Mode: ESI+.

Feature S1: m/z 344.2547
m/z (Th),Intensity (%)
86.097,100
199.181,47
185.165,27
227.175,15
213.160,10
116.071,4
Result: [M+H]+ of C17H33N3O4; a weak lead is Val-Leu-Ile, CCC(C)C(NC(=O)C(CC(C)C)NC(=O)C(N)C(C)C)C(=O)O or something close to it. Class: Polypeptides. Retention time: 3.8 min.
Fragment ions: 86.097 C5H12N+; 116.071 C5H10NO2+; 185.165 C10H21N2O+; 199.181 C11H23N2O+; 213.160 C11H21N2O2+; 227.175 C12H23N2O2+

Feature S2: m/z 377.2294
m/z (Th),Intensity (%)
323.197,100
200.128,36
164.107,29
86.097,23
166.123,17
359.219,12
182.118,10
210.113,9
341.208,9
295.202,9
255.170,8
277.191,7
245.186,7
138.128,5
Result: Likely formula C17H32N2O7 ([M+H]+, ion C17H33N2O7+). Retention time: 4.4 min.
Fragment ions: 86.097 C5H12N+; 138.128 C9H16N+; 164.107 C10H14NO+; 166.123 C10H16NO+; 182.118 C10H16NO2+; 200.128 C10H18NO3+; 245.186 C12H25N2O3+; 255.170 C13H23N2O3+; 277.191 C16H25N2O2+; 295.202 C16H27N2O3+; 323.197 C17H27N2O4+; 341.208 C17H29N2O5+; 359.219 C17H31N2O6+

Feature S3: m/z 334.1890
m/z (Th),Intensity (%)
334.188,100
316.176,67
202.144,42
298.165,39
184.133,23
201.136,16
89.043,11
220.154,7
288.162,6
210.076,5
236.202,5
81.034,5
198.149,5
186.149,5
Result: Fragments with one fitting formula: 81.034 C5H5O+. Retention time: 4.4 min.

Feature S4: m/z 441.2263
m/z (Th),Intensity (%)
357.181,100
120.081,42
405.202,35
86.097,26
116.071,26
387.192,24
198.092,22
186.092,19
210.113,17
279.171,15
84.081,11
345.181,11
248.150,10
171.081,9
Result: Fragments with one fitting formula: 120.081 C8H10N+, 116.071 C5H10NO2+, 86.097 C5H12N+, 84.081 C5H10N+. Retention time: 3.8 min.

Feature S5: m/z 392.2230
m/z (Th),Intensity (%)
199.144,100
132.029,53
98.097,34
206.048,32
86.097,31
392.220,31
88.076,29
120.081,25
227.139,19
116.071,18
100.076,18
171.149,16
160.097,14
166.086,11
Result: Fragments with one fitting formula: 160.097 C7H14NO3+, 120.081 C8H10N+, 116.071 C5H10NO2+, 100.076 C5H10NO+, 98.097 C6H12N+, 88.076 C4H10NO+, 86.097 C5H12N+. Retention time: 3.9 min.

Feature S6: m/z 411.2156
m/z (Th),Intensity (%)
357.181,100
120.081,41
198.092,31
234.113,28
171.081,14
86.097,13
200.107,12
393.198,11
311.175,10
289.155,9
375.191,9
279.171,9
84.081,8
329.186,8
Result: Fragments with one fitting formula: 120.081 C8H10N+, 86.097 C5H12N+, 84.081 C5H10N+. Retention time: 3.9 min.

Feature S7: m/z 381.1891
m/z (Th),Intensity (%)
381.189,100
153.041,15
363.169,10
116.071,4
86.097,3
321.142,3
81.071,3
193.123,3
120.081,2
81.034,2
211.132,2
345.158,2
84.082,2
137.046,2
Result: Fragments with one fitting formula: 120.081 C8H10N+, 116.071 C5H10NO2+, 86.097 C5H12N+, 84.082 C5H10N+, 81.071 C6H9+, 81.034 C5H5O+. Retention time: 4.2 min.

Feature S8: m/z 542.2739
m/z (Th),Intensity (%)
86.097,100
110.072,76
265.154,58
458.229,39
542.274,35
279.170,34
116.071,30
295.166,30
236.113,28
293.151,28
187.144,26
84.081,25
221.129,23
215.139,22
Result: Likely formula C25H39N3O10 ([M+H]+, ion C25H40N3O10+). Retention time: 3.8 min.
Structure candidates for C25H39N3O10 [M+H]+, most likely first: CC(C)CC(NC(=O)C(NCC(=O)C(O)C(O)C(O)CO)C(C)O)C(=O)NC(Cc1ccccc1)C(=O)O (in silico) (0.16); CCC(C)C(NC(=O)C(NCC(=O)C(O)C(O)C(O)CO)C(C)O)C(=O)NC(Cc1ccccc1)C(=O)O (in silico) (0.03); not listed (0.81)
Fragment ions: 84.081 C5H10N+; 86.097 C5H12N+; 110.072 C5H8N3+; 116.071 C5H10NO2+; 187.144 C9H19N2O2+; 215.139 C10H19N2O3+; 221.129 C12H17N2O2+; 236.113 C9H18NO6+; 265.154 C14H21N2O3+; 279.170 C15H23N2O3+; 293.151 C15H21N2O4+; 295.166 C15H23N2O4+; 458.229 C24H32N3O6+; 542.274 C25H40N3O10+ precursor

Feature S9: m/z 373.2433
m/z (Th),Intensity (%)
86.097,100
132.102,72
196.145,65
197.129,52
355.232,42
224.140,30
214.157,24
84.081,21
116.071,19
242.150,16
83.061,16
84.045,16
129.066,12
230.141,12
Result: Likely formula C17H32N4O5 ([M+H]+, ion C17H33N4O5+). This scan alone may not settle the call. Retention time: 3.7 min.
Structure candidates for C17H32N4O5 [M+H]+, most likely first: Gln-Ile-Leu, CCC(C)C(NC(=O)C(N)CCC(N)=O)C(=O)NC(CC(C)C)C(=O)O (0.06); Gln-Leu-Ile, CCC(C)C(NC(=O)C(CC(C)C)NC(=O)C(N)CCC(N)=O)C(=O)O (0.04); Gln-Leu-Leu, CC(C)CC(NC(=O)C(CC(C)C)NC(=O)C(N)CCC(N)=O)C(=O)O (0.04); not listed (0.86)
Fragment ions: 83.061 C4H7N2+; 84.045 C4H6NO+; 84.081 C5H10N+; 86.097 C5H12N+; 116.071 C5H10NO2+; 129.066 C5H9N2O2+; 132.102 C6H14NO2+; 196.145 C10H18N3O+; 197.129 C10H17N2O2+; 224.140 C11H18N3O2+; 242.150 C11H20N3O3+

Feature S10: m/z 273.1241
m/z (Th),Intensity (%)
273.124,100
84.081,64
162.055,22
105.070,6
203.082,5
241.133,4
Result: Ion formula probably C15H17N2O3+. Retention time: 4.2 min.
Structure candidates for C15H16N2O3 [M+H]+, most likely first: N-(2-oxochromen-6-yl)piperidine-2-carboxamide, O=C(Nc1ccc2oc(=O)ccc2c1)C1CCCCN1 (0.07); 1-oxo-2-[(3S)-2-oxoazepan-3-yl]-3H-isoindole-4-carbaldehyde, O=Cc1cccc2c1CN(C1CCCCNC1=O)C2=O (0.04); 4-methyl-2-[(3S)-2-oxoazepan-3-yl]isoindole-1,3-dione, Cc1cccc2c1C(=O)N(C1CCCCNC1=O)C2=O (0.03); not listed (0.86)
Fragment ions: 84.081 C5H10N+; 105.070 C8H9+; 162.055 C9H8NO2+; 203.082 C11H11N2O2+; 273.124 C15H17N2O3+ precursor

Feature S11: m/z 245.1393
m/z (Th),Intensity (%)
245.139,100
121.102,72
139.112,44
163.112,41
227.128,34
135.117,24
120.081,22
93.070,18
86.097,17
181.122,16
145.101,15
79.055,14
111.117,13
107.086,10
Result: Losses from the precursor: H2O to 227.128, CH2O2 + H2O to 181.122. Fragments with one fitting formula: 135.117 C10H15+, 121.102 C9H13+, 120.081 C8H10N+, 111.117 C8H15+, 107.086 C8H11+, 93.070 C7H9+, 86.097 C5H12N+, 79.055 C6H7+. Ranked ion formulas (unconfirmed): C13H17N4O+ 0.16. Retention time: 4.0 min.

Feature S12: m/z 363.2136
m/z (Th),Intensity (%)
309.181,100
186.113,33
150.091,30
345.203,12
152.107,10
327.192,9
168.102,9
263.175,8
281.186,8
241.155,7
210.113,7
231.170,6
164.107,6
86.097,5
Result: Likely formula C16H30N2O7 ([M+H]+, ion C16H31N2O7+). Retention time: 3.8 min.
Fragment ions: 86.097 C5H12N+; 150.091 C9H12NO+; 152.107 C9H14NO+; 164.107 C10H14NO+; 168.102 C9H14NO2+; 186.113 C9H16NO3+; 231.170 C11H23N2O3+; 241.155 C12H21N2O3+; 263.175 C15H23N2O2+; 281.186 C15H25N2O3+; 309.181 C16H25N2O4+; 327.192 C16H27N2O5+; 345.203 C16H29N2O6+

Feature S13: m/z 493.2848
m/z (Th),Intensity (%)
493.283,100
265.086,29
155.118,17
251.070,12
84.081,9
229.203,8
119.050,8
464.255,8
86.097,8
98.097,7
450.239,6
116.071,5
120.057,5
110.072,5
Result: [M+H]+ of C28H36N4O4; a weak lead is O=C1C2c3cc(ccc3OC2c2ccc(O)cc2)C2CC(O)=NCCCN1CCCCNCCCN2 or something close to it. Retention time: 3.7 min.
Structure candidates for C28H36N4O4 [M+H]+, most likely first: O=C1C2c3cc(ccc3OC2c2ccc(O)cc2)C2CC(O)=NCCCN1CCCCNCCCN2 (0.35); O=C1CC2NCCCNCCCCN(CCCN1)C(=O)C=Cc1ccc(O)c(c1)Oc1ccc2cc1 (0.12); O=C1CC2NCCCNCCCCN(CCCN1)C(=O)C1c3c(cccc32)OC1c1ccc(O)cc1 (0.11); O=C1CC2NCCCCNCCCN(CCCN1)C(=O)C1c3cc2ccc3OC1c1ccc(O)cc1 (0.06); not listed (0.36)
Fragment ions: 84.081 C5H10N+; 86.097 C5H12N+; 98.097 C6H12N+; 110.072 C5H8N3+; 116.071 C5H10NO2+; 119.050 C8H7O+; 120.057 C8H8O+•; 155.118 C8H15N2O+; 229.203 C11H25N4O+; 251.070 C16H11O3+; 265.086 C17H13O3+; 450.239 C26H32N3O4+; 464.255 C27H34N3O4+; 493.283 C28H37N4O4+ precursor

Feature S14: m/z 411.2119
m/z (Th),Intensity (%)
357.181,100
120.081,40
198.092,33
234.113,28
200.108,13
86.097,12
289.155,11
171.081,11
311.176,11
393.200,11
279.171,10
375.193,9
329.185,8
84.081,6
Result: Likely formula C20H30N2O7 ([M+H]+, ion C20H31N2O7+). This scan alone may not settle the call. Retention time: 3.9 min.
Fragment ions: 84.081 C5H10N+; 86.097 C5H12N+; 120.081 C8H10N+; 171.081 C12H11O+; 198.092 C13H12NO+; 200.108 C13H14NO+; 234.113 C13H16NO3+; 279.171 C15H23N2O3+; 289.155 C16H21N2O3+; 311.176 C19H23N2O2+; 329.185 C19H25N2O3+; 357.181 C20H25N2O4+; 375.193 C20H27N2O5+

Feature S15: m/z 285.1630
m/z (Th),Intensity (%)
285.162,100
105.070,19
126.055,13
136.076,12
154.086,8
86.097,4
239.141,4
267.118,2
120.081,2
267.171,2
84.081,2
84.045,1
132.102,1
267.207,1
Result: Fragments with one fitting formula: 132.102 C6H14NO2+, 126.055 C6H8NO2+, 120.081 C8H10N+, 105.070 C8H9+, 86.097 C5H12N+, 84.081 C5H10N+, 84.045 C4H6NO+. Ranked ion formulas (unconfirmed): C14H25N2O2S+ 0.43. Retention time: 4.2 min.

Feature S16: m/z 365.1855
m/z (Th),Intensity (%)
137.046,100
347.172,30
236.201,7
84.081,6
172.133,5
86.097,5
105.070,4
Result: Fragments with one fitting formula: 137.046 C5H5N4O+, 84.081 C5H10N+. Ranked ion formulas (unconfirmed): C14H29N4O5S+ 0.20. Retention time: 4.5 min.

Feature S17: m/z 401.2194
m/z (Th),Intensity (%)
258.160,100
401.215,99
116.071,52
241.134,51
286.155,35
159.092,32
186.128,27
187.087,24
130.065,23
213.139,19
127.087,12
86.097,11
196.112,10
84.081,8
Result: Fragments with one fitting formula: 159.092 C10H11N2+, 130.065 C9H8N+, 127.087 C6H11N2O+, 116.071 C5H10NO2+, 86.097 C5H12N+, 84.081 C5H10N+. Ranked ion formulas (unconfirmed): C21H29N4O4+ 0.44. Retention time: 3.9 min.

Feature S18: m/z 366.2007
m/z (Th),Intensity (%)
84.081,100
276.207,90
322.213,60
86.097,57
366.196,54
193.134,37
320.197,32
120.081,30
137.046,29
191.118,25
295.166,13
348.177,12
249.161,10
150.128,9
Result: Fragments with one fitting formula: 150.128 C10H16N+, 137.046 C5H5N4O+, 120.081 C8H10N+, 86.097 C5H12N+, 84.081 C5H10N+. Ranked ion formulas (unconfirmed): C18H28N3O5+ 0.18. Retention time: 4.3 min.

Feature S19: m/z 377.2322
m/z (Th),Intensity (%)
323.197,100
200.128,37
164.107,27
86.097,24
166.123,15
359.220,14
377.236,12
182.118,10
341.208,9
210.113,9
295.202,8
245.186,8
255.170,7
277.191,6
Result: Fragments with one fitting formula: 86.097 C5H12N+. Retention time: 4.5 min.

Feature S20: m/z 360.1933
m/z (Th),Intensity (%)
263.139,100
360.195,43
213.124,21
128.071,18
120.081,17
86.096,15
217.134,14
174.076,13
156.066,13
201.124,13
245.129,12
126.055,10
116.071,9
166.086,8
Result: [M+H]+ of C19H25N3O4; probably Pro-Pro-Phe, O=C(O)C(Cc1ccccc1)NC(=O)C1CCCN1C(=O)C1CCCN1 or a near isomer. Class: Polypeptides. Retention time: 3.8 min.
Structure candidates for C19H25N3O4 [M+H]+, most likely first: Pro-Pro-Phe, O=C(O)C(Cc1ccccc1)NC(=O)C1CCCN1C(=O)C1CCCN1 (0.75); not listed (0.25)
Fragment ions: 86.096 C5H12N+; 116.071 C5H10NO2+; 120.081 C8H10N+; 126.055 C6H8NO2+; 128.071 C6H10NO2+; 156.066 C7H10NO3+; 166.086 C9H12NO2+; 174.076 C7H12NO4+; 201.124 C9H17N2O3+; 213.124 C10H17N2O3+; 217.134 C13H17N2O+; 245.129 C14H17N2O2+; 263.139 C14H19N2O3+; 360.195 C19H26N3O4+ precursor

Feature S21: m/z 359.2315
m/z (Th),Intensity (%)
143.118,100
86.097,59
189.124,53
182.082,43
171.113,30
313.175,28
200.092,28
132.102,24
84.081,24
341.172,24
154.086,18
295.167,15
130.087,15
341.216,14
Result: Fragments with one fitting formula: 143.118 C7H15N2O+, 132.102 C6H14NO2+, 130.087 C6H12NO2+, 86.097 C5H12N+, 84.081 C5H10N+. Retention time: 4.0 min.

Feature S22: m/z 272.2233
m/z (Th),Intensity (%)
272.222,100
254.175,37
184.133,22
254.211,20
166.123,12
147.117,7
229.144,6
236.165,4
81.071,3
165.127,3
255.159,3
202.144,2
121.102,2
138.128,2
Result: Likely formula C15H29NO3 ([M+H]+, ion C15H30NO3+). Retention time: 4.6 min.

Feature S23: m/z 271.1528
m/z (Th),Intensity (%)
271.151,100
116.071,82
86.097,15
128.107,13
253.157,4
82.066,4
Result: Fragments with one fitting formula: 128.107 C7H14NO+, 86.097 C5H12N+. Retention time: 4.0 min.

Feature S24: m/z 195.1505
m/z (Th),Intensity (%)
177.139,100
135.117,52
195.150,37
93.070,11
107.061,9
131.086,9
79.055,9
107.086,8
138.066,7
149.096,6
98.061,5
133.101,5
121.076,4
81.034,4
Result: Ion formula probably C11H19N2O+. Retention time: 3.7 min.
Fragment ions: 79.055 C6H7+; 81.034 C5H5O+; 93.070 C7H9+; 98.061 C5H8NO+; 107.061 C6H7N2+; 107.086 C8H11+; 121.076 C7H9N2+; 131.086 C10H11+; 133.101 C10H13+; 135.117 C10H15+; 149.096 C10H13O+; 177.139 C11H17N2+; 195.150 C11H19N2O+ precursor

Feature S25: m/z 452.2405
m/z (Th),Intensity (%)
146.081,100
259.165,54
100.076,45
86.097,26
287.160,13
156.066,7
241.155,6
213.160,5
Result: Likely formula C22H33N3O7 ([M+H]+, ion C22H34N3O7+). Class: Carboxylic acids and derivatives. Retention time: 4.1 min.
Fragment ions: 86.097 C5H12N+; 100.076 C5H10NO+; 146.081 C6H12NO3+; 156.066 C7H10NO3+; 213.160 C11H21N2O2+; 241.155 C12H21N2O3+; 259.165 C12H23N2O4+; 287.160 C13H23N2O5+

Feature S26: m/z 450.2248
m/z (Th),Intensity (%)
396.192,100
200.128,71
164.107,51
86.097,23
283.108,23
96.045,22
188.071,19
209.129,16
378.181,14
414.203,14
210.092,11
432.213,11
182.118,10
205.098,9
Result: Likely formula C22H31N3O7 ([M+H]+, ion C22H32N3O7+). Retention time: 3.8 min.
Fragment ions: 86.097 C5H12N+; 96.045 C5H6NO+; 164.107 C10H14NO+; 182.118 C10H16NO2+; 188.071 C11H10NO2+; 200.128 C10H18NO3+; 205.098 C11H13N2O2+; 209.129 C11H17N2O2+; 210.092 C14H12NO+; 378.181 C22H24N3O3+; 396.192 C22H26N3O4+; 414.203 C22H28N3O5+; 432.213 C22H30N3O6+

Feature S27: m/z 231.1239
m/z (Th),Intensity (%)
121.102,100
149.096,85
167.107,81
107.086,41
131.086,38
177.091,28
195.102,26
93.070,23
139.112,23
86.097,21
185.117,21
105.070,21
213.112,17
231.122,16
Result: Losses from the precursor: CH2O2 to 185.117, 3 H2O to 177.091, CH2O2 + H2O to 167.107. Fragments with one fitting formula: 139.112 C9H15O+, 121.102 C9H13+, 107.086 C8H11+, 93.070 C7H9+, 86.097 C5H12N+. Retention time: 3.9 min.

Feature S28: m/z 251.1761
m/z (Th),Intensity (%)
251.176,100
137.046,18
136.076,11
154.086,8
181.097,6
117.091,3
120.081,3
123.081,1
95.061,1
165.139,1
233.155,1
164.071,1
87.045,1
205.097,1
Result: Fragments with one fitting formula: 165.139 C10H17N2+, 136.076 C8H10NO+, 123.081 C8H11O+, 120.081 C8H10N+, 117.091 C6H13O2+, 95.061 C5H7N2+. Retention time: 4.0 min.

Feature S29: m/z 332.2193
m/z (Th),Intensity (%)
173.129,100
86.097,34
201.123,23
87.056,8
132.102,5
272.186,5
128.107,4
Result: [M+H]+ of C15H29N3O5; a weak lead is Ser-Ile-Leu, CCC(C)C(NC(=O)C(N)CO)C(=O)NC(CC(C)C)C(=O)O or something close to it. Class: Carboxylic acids and derivatives. Retention time: 3.7 min.
Structure candidates for C15H29N3O5 [M+H]+, most likely first: Ser-Ile-Ile, CCC(C)C(NC(=O)C(NC(=O)C(N)CO)C(C)CC)C(=O)O (0.16); Ser-Ile-Leu, CCC(C)C(NC(=O)C(N)CO)C(=O)NC(CC(C)C)C(=O)O (0.10); Ser-Leu-Leu, CC(C)CC(NC(=O)C(CC(C)C)NC(=O)C(N)CO)C(=O)O (0.04); Ser-Leu-Ile, CCC(C)C(NC(=O)C(CC(C)C)NC(=O)C(N)CO)C(=O)O (0.04); not listed (0.66)
Fragment ions: 86.097 C5H12N+; 87.056 C3H7N2O+; 128.107 C7H14NO+; 132.102 C6H14NO2+; 173.129 C8H17N2O2+; 201.123 C9H17N2O3+; 272.186 C14H26NO4+

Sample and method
Species: Mus musculus
Mass spectrometer: Q Exactive
Study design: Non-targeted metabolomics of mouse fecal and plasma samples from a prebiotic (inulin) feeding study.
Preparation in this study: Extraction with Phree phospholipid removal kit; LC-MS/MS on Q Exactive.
Run details: material: feces; treatment: inulin prebiotic; extract: Phree phospholipid removal kit
Project: Plasma and Fecal Samples
